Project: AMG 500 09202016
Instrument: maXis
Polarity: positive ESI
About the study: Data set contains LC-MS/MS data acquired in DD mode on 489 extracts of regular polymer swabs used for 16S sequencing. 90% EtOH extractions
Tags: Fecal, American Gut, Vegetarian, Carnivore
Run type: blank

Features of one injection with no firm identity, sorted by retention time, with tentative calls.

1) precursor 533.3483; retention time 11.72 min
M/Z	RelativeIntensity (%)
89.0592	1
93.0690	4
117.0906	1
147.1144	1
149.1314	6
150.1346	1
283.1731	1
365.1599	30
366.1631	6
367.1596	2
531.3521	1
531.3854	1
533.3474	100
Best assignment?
Formula candidates: C31H49O7+ 0.49. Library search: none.

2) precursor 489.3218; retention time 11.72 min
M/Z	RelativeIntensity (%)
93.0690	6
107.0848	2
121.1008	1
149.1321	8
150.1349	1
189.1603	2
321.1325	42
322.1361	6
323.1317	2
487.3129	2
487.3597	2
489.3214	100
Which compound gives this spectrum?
Fragments with one fitting formula: 149.1321 C11H17+, 93.0690 C7H9+. Formula: undetermined. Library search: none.

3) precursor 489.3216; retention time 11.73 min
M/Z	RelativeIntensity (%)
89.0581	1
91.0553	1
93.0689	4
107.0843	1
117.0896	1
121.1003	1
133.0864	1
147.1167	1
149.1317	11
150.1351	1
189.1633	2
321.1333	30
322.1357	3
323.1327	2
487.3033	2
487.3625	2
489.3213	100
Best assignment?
Fragments with one fitting formula: 149.1317 C11H17+. Formula candidates: C29H45O6+ 0.69. The first would be C29H44O6 as [M+H]+. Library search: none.

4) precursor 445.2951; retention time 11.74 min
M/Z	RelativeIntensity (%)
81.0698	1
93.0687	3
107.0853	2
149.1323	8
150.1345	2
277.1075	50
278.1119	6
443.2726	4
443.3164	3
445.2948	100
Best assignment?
Fragments with one fitting formula: 149.1323 C11H17+. Formula candidates: C27H41O5+ 0.58. The first would be C27H40O5 as [M+H]+. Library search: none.

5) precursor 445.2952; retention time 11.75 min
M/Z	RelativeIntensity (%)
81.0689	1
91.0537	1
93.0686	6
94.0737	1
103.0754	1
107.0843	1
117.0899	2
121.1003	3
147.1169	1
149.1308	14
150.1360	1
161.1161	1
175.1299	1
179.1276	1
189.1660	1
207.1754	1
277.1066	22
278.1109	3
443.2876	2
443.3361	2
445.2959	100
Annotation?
Fragments with one fitting formula: 147.1169 C11H15+, 121.1003 C9H13+. Formula: undetermined. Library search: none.

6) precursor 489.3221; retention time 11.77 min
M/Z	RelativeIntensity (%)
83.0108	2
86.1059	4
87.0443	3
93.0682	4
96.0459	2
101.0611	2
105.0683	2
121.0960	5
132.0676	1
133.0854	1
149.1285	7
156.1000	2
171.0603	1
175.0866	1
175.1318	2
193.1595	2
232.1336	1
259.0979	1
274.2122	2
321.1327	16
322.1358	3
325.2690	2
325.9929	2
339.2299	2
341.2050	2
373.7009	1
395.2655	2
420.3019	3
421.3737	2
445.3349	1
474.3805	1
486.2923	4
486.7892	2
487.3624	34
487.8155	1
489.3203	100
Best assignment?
Fragments with one fitting formula: 121.0960 C4H13N2O2+, 87.0443 C4H7O2+. Formula: undetermined. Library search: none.

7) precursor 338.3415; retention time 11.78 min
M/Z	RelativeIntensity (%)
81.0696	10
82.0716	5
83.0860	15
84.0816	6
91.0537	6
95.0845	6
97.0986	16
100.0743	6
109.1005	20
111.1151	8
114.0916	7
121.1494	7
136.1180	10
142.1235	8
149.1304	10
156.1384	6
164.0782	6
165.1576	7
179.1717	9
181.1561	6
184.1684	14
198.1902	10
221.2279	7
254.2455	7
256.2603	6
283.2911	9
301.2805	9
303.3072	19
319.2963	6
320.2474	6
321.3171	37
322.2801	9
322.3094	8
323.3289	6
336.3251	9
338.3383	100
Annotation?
Fragments with one fitting formula: 142.1235 C8H16NO+, 114.0916 C6H12NO+, 109.1005 C8H13+, 83.0860 C6H11+, 81.0696 C6H9+. Formula: undetermined. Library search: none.

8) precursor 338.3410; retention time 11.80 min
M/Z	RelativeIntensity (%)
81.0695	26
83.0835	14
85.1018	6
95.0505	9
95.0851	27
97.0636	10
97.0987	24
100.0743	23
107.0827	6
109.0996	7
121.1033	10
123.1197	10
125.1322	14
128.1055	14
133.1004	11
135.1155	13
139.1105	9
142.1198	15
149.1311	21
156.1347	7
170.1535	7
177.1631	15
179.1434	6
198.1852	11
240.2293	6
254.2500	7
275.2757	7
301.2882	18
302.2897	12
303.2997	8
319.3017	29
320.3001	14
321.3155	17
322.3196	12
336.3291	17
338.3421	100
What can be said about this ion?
Precursor loses NH3 to 321.3155. Composition C22H44NO+; not identified further. A better scan would help confirm this.

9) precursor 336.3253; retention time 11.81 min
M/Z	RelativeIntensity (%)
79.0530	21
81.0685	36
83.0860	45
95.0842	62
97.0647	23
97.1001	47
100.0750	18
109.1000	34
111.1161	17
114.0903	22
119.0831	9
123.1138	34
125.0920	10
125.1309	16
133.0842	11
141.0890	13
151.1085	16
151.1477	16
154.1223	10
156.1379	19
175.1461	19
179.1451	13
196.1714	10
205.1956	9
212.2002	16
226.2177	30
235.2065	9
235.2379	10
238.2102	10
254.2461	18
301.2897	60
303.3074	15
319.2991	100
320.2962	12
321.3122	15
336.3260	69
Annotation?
Precursor loses NH3 to 319.2991. Assigned ions: 319.2991 C22H39O+, 301.2897 C22H37+, 97.1001 C7H13+, 83.0860 C6H11+. Tentatively the lipid FA 22:2 amide (C22H41NO, [M+H]+).

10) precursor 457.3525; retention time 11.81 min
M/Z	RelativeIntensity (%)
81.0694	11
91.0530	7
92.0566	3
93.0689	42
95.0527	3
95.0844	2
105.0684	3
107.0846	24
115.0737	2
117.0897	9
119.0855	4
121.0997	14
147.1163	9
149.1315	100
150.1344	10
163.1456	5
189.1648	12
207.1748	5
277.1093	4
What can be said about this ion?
Fragments with one fitting formula: 149.1315 C11H17+, 147.1163 C11H15+, 107.0846 C8H11+, 81.0694 C6H9+. Formula: undetermined. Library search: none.

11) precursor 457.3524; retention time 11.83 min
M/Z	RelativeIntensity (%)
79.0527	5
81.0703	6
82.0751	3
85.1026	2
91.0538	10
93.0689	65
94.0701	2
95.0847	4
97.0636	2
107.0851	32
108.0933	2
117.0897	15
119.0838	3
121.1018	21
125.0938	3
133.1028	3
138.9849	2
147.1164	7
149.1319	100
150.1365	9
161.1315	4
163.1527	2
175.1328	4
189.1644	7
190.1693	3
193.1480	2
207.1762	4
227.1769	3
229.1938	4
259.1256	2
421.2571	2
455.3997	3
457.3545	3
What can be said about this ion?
Formula candidates: C26H49O6+ 0.71. The first would be C26H48O6 as [M+H]+. Under C26H49O6+: peaks explained: 149.1319 C11H17+, 93.0689 C7H9+. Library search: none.

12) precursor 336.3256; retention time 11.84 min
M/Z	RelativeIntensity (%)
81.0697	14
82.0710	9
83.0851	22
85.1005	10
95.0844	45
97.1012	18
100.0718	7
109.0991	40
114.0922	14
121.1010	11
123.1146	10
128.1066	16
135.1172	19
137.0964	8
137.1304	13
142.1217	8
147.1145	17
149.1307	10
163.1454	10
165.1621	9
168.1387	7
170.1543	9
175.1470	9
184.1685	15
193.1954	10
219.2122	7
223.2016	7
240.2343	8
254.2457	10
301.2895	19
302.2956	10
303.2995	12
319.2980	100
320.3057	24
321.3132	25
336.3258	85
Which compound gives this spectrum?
Precursor loses NH3 to 319.2980, H2O + NH3 to 301.2895. Peaks explained: 319.2980 C22H39O+, 135.1172 C10H15+, 95.0844 C7H11+, 83.0851 C6H11+. Tentatively the lipid FA 22:2 amide (C22H41NO, [M+H]+).

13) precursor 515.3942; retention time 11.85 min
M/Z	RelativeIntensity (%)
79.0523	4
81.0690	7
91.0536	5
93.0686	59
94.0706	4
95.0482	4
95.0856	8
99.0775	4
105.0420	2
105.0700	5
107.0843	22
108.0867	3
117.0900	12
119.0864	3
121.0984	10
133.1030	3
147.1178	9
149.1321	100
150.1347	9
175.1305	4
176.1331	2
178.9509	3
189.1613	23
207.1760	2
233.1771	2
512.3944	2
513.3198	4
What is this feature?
Fragments with one fitting formula: 149.1321 C11H17+, 95.0856 C7H11+. Formula: undetermined. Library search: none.

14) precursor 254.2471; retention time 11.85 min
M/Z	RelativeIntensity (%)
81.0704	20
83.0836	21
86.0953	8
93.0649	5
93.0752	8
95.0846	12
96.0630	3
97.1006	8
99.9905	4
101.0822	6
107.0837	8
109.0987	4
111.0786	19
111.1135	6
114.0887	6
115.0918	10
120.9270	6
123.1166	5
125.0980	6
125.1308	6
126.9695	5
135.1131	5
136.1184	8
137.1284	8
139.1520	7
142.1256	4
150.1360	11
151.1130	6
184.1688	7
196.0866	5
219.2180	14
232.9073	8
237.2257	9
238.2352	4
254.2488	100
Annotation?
Composition C16H32NO+; not identified further.

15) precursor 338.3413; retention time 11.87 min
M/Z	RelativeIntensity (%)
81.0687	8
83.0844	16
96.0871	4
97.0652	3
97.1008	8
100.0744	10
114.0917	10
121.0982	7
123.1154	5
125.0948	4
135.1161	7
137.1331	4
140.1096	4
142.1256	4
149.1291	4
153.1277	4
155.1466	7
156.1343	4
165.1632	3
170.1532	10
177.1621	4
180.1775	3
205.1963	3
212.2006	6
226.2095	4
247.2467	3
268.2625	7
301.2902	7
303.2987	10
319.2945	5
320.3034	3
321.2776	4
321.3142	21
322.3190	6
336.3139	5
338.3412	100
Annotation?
Precursor loses NH3 to 321.3142. Probably FA 22:1 amide, C22H43NO, as [M+H]+.

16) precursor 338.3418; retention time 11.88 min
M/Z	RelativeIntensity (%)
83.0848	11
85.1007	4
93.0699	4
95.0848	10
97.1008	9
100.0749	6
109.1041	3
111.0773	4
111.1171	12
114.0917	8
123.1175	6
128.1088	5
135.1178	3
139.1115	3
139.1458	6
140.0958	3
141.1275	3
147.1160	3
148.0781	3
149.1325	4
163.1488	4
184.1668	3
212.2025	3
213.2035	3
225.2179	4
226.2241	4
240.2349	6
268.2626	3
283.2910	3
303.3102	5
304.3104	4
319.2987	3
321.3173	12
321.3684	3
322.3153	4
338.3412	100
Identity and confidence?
Fragment formulas: 111.1171 C8H15+, 97.1008 C7H13+, 95.0848 C7H11+, 83.0848 C6H11+. Probably FA 22:1 amide, C22H43NO, as [M+H]+.
